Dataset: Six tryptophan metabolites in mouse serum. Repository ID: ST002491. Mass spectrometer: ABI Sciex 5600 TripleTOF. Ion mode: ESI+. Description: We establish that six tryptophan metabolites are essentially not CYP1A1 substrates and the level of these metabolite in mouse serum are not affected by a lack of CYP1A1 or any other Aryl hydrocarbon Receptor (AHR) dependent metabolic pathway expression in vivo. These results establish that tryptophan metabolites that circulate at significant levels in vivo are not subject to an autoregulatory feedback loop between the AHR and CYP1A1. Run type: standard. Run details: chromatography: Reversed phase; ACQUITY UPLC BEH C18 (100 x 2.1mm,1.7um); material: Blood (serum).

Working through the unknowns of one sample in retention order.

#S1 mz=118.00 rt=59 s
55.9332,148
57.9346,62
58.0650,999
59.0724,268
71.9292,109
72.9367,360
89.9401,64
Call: Likely inorganic or metal-containing ion.

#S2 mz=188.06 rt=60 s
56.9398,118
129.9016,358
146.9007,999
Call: Likely inorganic or metal-containing ion. This scan alone may not settle the call.

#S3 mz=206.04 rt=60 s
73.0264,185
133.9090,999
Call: Likely inorganic or metal-containing ion.

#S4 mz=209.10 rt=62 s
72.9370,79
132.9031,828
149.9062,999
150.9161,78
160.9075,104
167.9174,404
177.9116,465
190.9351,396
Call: Likely inorganic or metal-containing ion.

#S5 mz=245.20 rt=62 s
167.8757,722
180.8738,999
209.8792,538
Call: Likely inorganic or metal-containing ion. This scan alone may not settle the call.

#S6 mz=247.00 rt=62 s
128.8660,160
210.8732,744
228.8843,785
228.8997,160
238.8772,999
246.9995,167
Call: Likely inorganic or metal-containing ion. This scan alone may not settle the call.

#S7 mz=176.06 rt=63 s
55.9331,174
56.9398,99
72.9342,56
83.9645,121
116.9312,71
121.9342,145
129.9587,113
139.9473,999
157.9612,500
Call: Likely inorganic or metal-containing ion. This scan alone may not settle the call.

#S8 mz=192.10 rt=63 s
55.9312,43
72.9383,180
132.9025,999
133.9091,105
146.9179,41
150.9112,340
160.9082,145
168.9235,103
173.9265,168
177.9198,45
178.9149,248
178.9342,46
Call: Likely inorganic or metal-containing ion.

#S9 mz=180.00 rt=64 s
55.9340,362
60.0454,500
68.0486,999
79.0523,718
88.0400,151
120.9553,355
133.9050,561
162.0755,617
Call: Likely inorganic or metal-containing ion. This scan alone may not settle the call.

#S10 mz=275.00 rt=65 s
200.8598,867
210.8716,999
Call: Likely inorganic or metal-containing ion. This scan alone may not settle the call.

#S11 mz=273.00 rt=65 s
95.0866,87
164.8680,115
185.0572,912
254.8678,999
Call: Likely inorganic or metal-containing ion. This scan alone may not settle the call.

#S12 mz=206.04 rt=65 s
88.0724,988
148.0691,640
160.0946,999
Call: Likely inorganic or metal-containing ion. This scan alone may not settle the call.

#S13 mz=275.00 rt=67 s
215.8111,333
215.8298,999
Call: Likely inorganic or metal-containing ion. This scan alone may not settle the call.

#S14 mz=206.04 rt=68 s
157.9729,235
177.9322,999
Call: Likely inorganic or metal-containing ion. This scan alone may not settle the call.

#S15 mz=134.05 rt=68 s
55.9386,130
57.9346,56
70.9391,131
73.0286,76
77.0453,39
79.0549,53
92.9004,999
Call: Likely inorganic or metal-containing ion. This scan alone may not settle the call.

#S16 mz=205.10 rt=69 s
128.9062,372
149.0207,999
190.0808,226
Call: Likely inorganic or metal-containing ion. This scan alone may not settle the call.

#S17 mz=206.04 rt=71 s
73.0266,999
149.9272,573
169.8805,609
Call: Likely inorganic or metal-containing ion. This scan alone may not settle the call.

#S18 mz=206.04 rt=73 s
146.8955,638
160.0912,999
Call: Likely inorganic or metal-containing ion. This scan alone may not settle the call.

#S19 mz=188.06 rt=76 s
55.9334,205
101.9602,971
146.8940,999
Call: Likely inorganic or metal-containing ion. This scan alone may not settle the call.

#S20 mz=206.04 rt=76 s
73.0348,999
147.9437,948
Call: Likely inorganic or metal-containing ion. This scan alone may not settle the call.

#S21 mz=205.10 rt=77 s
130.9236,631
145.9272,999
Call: Likely inorganic or metal-containing ion. This scan alone may not settle the call. The spectrum may be mixed.

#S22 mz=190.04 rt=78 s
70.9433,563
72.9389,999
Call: Likely inorganic or metal-containing ion. This scan alone may not settle the call.

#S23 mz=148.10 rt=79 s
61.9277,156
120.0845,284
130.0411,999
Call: Likely inorganic or metal-containing ion. This scan alone may not settle the call.

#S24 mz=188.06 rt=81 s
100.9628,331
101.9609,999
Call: Likely inorganic or metal-containing ion. This scan alone may not settle the call.

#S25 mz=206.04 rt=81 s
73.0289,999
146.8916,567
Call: Likely inorganic or metal-containing ion. This scan alone may not settle the call.

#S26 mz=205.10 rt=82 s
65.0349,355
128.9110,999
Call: Likely inorganic or metal-containing ion. This scan alone may not settle the call.

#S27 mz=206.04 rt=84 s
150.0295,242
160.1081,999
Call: Likely inorganic or metal-containing ion. This scan alone may not settle the call.

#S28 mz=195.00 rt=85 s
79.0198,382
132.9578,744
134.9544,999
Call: Likely inorganic or metal-containing ion.

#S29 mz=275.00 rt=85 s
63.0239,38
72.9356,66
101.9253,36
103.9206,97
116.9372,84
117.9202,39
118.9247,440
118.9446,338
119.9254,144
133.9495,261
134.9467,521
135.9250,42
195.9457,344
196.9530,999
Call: Likely inorganic or metal-containing ion.
